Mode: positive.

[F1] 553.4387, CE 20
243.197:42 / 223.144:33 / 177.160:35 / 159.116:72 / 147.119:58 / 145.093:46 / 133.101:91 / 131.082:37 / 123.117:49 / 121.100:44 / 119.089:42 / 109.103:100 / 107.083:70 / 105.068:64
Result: Ion formula probably C40H57O+. A better scan would help confirm this. Some main peaks are unassigned, so the spectrum may be mixed. Retention 6.4 min.

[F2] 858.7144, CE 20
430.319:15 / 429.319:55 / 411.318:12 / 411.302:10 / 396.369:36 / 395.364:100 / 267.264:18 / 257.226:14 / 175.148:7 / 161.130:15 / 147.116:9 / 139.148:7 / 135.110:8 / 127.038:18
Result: Likely CCCCCCCCCCCCCCCCCC(=O)OCC1OC(OC2CCC3(C)C(=CCC4C3CCC3(C)C(C(C)C=CC(CC)C(C)C)CCC43)C2)C(O)C(O)C1O or a close isomer (C53H92O7, [M+NH4]+). Likely class: Steroids and steroid derivatives. Retention 6.4 min.
Ranked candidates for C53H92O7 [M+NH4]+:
0.33 CCCCCCCCCCCCCCCCCC(=O)OCC1OC(OC2CCC3(C)C(=CCC4C3CCC3(C)C(C(C)C=CC(CC)C(C)C)CCC43)C2)C(O)C(O)C1O
0.04 CCCCCCCCCCCCCCCCCCC(=O)OCC1OC(OC2CCC3(C)C(=CCC4C3CCC3(C)C(C(C)C=CC(C)C(C)C)CCC43)C2)C(O)C(O)C1O
0.63 something else
Peak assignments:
127.038 = C6H7O3+
139.148 = C10H19+
147.116 = C11H15+
175.148 = C13H19+
257.226 = C19H29+
395.364 = C29H47+
411.302 = C31H39+

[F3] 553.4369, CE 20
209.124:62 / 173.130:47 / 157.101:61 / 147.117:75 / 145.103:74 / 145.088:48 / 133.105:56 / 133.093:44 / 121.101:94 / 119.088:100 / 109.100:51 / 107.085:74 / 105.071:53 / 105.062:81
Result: Ion formula probably C40H57O+. A better scan would help confirm this. Some main peaks are unassigned, so the spectrum may be mixed. Retention 6.4 min.

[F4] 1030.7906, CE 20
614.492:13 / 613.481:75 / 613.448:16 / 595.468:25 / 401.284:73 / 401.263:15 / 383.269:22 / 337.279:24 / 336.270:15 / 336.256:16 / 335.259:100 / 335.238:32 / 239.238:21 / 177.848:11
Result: Likely formula C59H110NO9P ([M+Na]+, ion C59H110NNaO9P+). This ion alone may not settle the call. Retention 6.4 min.
Peak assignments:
239.238 = C16H31O+

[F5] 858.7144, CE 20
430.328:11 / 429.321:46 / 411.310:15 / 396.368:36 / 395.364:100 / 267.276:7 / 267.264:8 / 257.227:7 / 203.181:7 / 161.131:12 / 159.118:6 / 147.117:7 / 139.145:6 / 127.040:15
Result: Likely CCCCCCCCCCCCCCCCCC(=O)OCC1OC(OC2CCC3(C)C(=CCC4C3CCC3(C)C(C(C)C=CC(CC)C(C)C)CCC43)C2)C(O)C(O)C1O or a close isomer (C53H92O7, [M+NH4]+). Retention 6.4 min.
Ranked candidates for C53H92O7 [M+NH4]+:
0.33 CCCCCCCCCCCCCCCCCC(=O)OCC1OC(OC2CCC3(C)C(=CCC4C3CCC3(C)C(C(C)C=CC(CC)C(C)C)CCC43)C2)C(O)C(O)C1O
0.04 CCCCCCCCCCCCCCCCCCC(=O)OCC1OC(OC2CCC3(C)C(=CCC4C3CCC3(C)C(C(C)C=CC(C)C(C)C)CCC43)C2)C(O)C(O)C1O
0.63 something else
Peak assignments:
127.040 = C6H7O3+
147.117 = C11H15+
159.118 = C12H15+
161.131 = C12H17+
203.181 = C15H23+
257.227 = C19H29+
395.364 = C29H47+
411.310 = C24H43O5+
429.321 = C24H45O6+

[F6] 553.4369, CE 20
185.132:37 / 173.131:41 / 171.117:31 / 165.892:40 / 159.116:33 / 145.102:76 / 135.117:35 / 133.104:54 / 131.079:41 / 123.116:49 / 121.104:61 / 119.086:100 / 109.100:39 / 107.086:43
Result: Ion formula probably C40H57O+. A better scan would help confirm this. Retention 6.4 min.
Ranked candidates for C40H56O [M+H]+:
0.19 beta-Cryptoxanthin, CC(C=CC=C(C)C=CC1=C(C)CCCC1(C)C)=CC=CC=C(C)C=CC=C(C)C=CC1=C(C)CC(O)CC1(C)C
0.10 Rubixanthin, CC(C)=CCCC(C)=CC=CC(C)=CC=CC(C)=CC=CC=C(C)C=CC=C(C)C=CC1=C(C)CC(O)CC1(C)C
0.08 Zeinoxanthin, CC(C=CC=C(C)C=CC1=C(C)CC(O)CC1(C)C)=CC=CC=C(C)C=CC=C(C)C=CC1C(C)=CCCC1(C)C
0.63 something else
Peak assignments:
107.086 = C8H11+
109.100 = C8H13+
119.086 = C9H11+
123.116 = C9H15+
135.117 = C10H15+
145.102 = C11H13+
159.116 = C12H15+
171.117 = C13H15+
173.131 = C13H17+
185.132 = C14H17+

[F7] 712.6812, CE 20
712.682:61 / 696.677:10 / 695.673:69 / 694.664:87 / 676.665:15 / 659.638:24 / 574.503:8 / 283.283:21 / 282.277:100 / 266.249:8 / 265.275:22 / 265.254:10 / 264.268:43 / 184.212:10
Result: Likely formula C44H89NO5 ([M+H]+, ion C44H90NO5+). Retention 6.4 min.
Peak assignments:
264.268 = C18H34N+
265.254 = C18H33O+
266.249 = C17H32NO+
282.277 = C18H36NO+
659.638 = C44H83O3+ (2 H2O + NH3 lost)
676.665 = C44H86NO3+ (2 H2O lost)
694.664 = C44H88NO4+ (H2O lost)
712.682 = precursor

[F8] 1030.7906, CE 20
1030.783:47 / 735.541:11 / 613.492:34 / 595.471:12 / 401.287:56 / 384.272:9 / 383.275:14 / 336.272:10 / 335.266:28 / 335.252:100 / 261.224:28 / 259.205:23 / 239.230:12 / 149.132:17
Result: Ion formula probably C59H110NNaO9P+. This ion alone may not settle the call. Retention 6.4 min.
Peak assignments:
149.132 = C11H17+
261.224 = C18H29O+
1030.783 = precursor

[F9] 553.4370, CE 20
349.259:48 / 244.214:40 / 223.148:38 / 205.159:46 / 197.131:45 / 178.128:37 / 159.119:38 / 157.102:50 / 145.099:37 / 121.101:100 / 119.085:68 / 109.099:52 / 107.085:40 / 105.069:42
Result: Ion formula probably C40H57O+. A better scan would help confirm this. Some main peaks are unassigned, so the spectrum may be mixed. Retention 6.4 min.

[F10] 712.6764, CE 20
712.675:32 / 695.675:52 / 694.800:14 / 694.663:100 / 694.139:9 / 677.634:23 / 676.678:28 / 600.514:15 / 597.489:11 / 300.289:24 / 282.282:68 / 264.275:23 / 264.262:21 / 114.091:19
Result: The ion is C44H90NO5+. A better scan would help confirm this. Retention 6.4 min.

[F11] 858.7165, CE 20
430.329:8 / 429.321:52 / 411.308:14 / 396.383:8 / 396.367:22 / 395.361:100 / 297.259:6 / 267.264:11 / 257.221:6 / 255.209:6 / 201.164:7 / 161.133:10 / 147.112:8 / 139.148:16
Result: The ion is C53H96NO7+. Some main peaks are unassigned, so the spectrum may be mixed. Retention 6.4 min.

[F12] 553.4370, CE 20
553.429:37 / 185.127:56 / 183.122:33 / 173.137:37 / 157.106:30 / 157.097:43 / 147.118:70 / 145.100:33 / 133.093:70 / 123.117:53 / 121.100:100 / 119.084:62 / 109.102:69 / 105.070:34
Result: Ion formula probably C40H57O+. A better scan would help confirm this. Retention 6.4 min.

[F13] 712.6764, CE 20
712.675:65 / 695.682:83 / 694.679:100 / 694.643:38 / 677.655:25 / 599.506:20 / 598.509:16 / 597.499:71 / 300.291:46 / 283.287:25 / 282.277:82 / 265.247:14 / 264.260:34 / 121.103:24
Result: Ion formula probably C44H90NO5+. A better scan would help confirm this. Retention 6.4 min.
Peak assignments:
282.277 = C18H36NO+
300.291 = C18H38NO2+
712.675 = precursor

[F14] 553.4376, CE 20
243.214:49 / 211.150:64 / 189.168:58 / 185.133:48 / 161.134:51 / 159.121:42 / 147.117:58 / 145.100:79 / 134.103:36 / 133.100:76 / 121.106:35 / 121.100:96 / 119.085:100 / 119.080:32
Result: Ion formula probably C40H57O+. A better scan would help confirm this. Some main peaks are unassigned, so the spectrum may be mixed. Retention 6.4 min.

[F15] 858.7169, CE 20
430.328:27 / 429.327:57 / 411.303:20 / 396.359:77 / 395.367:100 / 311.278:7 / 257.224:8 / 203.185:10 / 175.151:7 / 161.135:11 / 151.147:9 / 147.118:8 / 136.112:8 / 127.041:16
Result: Ion formula probably C53H96NO7+. Retention 6.4 min.
Peak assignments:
147.118 = C11H15+
151.147 = C11H19+
257.224 = C19H29+
395.367 = C29H47+
411.303 = C31H39+

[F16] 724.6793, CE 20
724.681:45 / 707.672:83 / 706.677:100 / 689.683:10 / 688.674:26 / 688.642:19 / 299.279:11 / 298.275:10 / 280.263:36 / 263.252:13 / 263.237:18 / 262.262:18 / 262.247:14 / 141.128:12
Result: Likely the lipid Cer 45:1;O4 (C45H89NO5, [M+H]+). Retention 6.4 min.
Peak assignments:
141.128 = C9H17O+
263.237 = C18H31O+
280.263 = C18H34NO+
298.275 = C18H36NO2+
706.677 = C45H88NO4+ (H2O lost)
724.681 = precursor

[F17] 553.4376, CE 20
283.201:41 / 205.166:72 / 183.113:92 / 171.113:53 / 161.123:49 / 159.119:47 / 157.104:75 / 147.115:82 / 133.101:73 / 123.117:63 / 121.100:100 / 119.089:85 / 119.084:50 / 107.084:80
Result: Ion formula probably C40H57O+. A better scan would help confirm this. Some main peaks are unassigned, so the spectrum may be mixed. Retention 6.4 min.

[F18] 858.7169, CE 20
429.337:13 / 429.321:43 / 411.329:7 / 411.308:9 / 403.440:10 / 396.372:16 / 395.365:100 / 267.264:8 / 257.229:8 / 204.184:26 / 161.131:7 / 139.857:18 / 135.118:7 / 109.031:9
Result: Likely CCCCCCCCCCCCCCCCCC(=O)OCC1OC(OC2CCC3(C)C(=CCC4C3CCC3(C)C(C(C)C=CC(CC)C(C)C)CCC43)C2)C(O)C(O)C1O or a close isomer (C53H92O7, [M+NH4]+). Likely class: Steroids and steroid derivatives. Retention 6.4 min.
Ranked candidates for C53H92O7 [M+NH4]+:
0.19 CC=C(CCC(C)C1CCC2C3CC=C4CC(OC5OC(COC(=O)CCCCCCCCCCCCCCCCC)C(O)C(O)C5O)CCC4(C)C3CCC12C)C(C)C
0.17 C=C(C)C(CC)CCC(C)C1CCC2C3CC=C4CC(OC5OC(COC(=O)CCCCCCCCCCCCCCCCC)C(O)C(O)C5O)CCC4(C)C3CCC12C
0.11 CCCCCCCCCCCCCCCCCC(=O)OCC1OC(OC2CCC3(C)C(=CCC4C3CCC3(C)C(C(C)C=CC(CC)C(C)C)CCC43)C2)C(O)C(O)C1O
0.53 something else
Peak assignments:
135.118 = C10H15+
161.131 = C12H17+
257.229 = C19H29+
395.365 = C29H47+
411.329 = C28H43O2+
429.321 = C24H45O6+
429.337 = C28H45O3+

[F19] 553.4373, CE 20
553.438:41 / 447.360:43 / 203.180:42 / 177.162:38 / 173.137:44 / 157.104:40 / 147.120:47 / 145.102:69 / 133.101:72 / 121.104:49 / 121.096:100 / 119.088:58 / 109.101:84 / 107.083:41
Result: Ion formula probably C40H57O+. A better scan would help confirm this. Some main peaks are unassigned, so the spectrum may be mixed. Retention 6.4 min.

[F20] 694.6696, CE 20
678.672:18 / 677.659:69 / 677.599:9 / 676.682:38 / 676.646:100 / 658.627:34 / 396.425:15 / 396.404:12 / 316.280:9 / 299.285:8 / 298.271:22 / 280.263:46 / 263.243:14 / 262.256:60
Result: Ion formula probably C44H88NO4+. A better scan would help confirm this. Some main peaks are unassigned, so the spectrum may be mixed. Retention 6.5 min.

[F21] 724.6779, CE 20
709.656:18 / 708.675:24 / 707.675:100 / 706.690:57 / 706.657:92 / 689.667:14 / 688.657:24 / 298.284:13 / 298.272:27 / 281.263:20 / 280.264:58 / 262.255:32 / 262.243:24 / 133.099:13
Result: Ion formula probably C45H90NO5+. Retention 6.5 min.
Peak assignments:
262.255 = C18H32N+
280.264 = C18H34NO+
298.272 = C18H36NO2+
688.657 = C45H86NO3+ (2 H2O lost)

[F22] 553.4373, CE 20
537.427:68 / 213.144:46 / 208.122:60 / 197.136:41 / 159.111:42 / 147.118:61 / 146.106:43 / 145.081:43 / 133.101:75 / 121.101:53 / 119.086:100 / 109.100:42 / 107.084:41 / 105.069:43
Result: Ion formula probably C40H57O+. A better scan would help confirm this. Some main peaks are unassigned, so the spectrum may be mixed. Retention 6.5 min.

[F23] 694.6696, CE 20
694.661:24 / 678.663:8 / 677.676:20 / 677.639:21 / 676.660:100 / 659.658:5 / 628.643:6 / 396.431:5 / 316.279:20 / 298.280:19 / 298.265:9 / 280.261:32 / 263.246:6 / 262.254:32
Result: Likely formula C44H87NO4 ([M+H]+, ion C44H88NO4+). A better scan would help confirm this. Retention 6.5 min.
Peak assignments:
262.254 = C18H32N+
280.261 = C18H34NO+
628.643 = C43H82NO+ (CH6O3 lost)
676.660 = C44H86NO3+ (H2O lost)
677.639 = C44H85O4+ (NH3 lost)

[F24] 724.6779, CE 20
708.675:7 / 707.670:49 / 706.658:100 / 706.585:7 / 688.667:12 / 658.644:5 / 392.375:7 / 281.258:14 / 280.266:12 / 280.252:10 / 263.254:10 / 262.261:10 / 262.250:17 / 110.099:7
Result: Ion formula probably C45H90NO5+. A better scan would help confirm this. Retention 6.5 min.

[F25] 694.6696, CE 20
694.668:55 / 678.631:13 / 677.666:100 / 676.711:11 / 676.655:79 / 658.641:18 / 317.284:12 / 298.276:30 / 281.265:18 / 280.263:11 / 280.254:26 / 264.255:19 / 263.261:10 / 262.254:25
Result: Likely formula C44H87NO4 ([M+H]+, ion C44H88NO4+). Retention 6.5 min.
Peak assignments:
262.254 = C18H32N+
280.263 = C18H34NO+
298.276 = C18H36NO2+
317.284 = C22H37O+
676.655 = C44H86NO3+ (H2O lost)
694.668 = precursor

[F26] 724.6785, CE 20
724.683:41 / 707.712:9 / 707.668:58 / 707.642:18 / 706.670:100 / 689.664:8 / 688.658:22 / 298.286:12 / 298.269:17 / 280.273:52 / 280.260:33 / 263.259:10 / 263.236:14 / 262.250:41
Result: Likely formula C45H89NO5 ([M+H]+, ion C45H90NO5+). Retention 6.5 min.
Peak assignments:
262.250 = C18H32N+
263.236 = C18H31O+
280.260 = C18H34NO+
688.658 = C45H86NO3+ (2 H2O lost)
706.670 = C45H88NO4+ (H2O lost)
724.683 = precursor

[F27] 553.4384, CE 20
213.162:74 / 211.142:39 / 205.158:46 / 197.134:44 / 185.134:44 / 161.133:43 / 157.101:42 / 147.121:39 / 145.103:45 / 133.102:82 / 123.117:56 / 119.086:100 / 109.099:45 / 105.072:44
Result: Ion formula probably C40H57O+. Retention 6.5 min.

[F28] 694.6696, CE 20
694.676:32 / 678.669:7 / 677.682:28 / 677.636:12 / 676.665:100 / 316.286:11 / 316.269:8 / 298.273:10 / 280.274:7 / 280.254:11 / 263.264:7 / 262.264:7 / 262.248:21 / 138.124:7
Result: Ion formula probably C44H88NO4+. Retention 6.5 min.
Peak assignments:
298.273 = C18H36NO2+
316.286 = C18H38NO3+
676.665 = C44H86NO3+ (H2O lost)
694.676 = precursor

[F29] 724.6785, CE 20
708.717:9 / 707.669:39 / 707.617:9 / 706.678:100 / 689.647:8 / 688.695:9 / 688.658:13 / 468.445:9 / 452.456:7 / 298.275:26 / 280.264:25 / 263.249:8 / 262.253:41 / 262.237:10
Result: Tentatively the lipid Cer 45:1;O4 (C45H89NO5, [M+H]+). Retention 6.5 min.
Peak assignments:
262.237 = C14H32NO3+
262.253 = C18H32N+
280.264 = C18H34NO+
298.275 = C18H36NO2+
468.445 = C29H58NO3+
688.658 = C45H86NO3+ (2 H2O lost)
689.647 = C45H85O4+ (H2O + NH3 lost)
706.678 = C45H88NO4+ (H2O lost)

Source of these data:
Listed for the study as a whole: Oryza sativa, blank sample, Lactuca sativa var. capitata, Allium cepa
Mass spectrometer: Waters Xevo G2 Q-Tof
Sample metadata: cultivar: Hakujugemu; growth med: soil (promix and vermiculite); organism: Momordica charantia var. pavel; tissue: leaf, stem
Dataset: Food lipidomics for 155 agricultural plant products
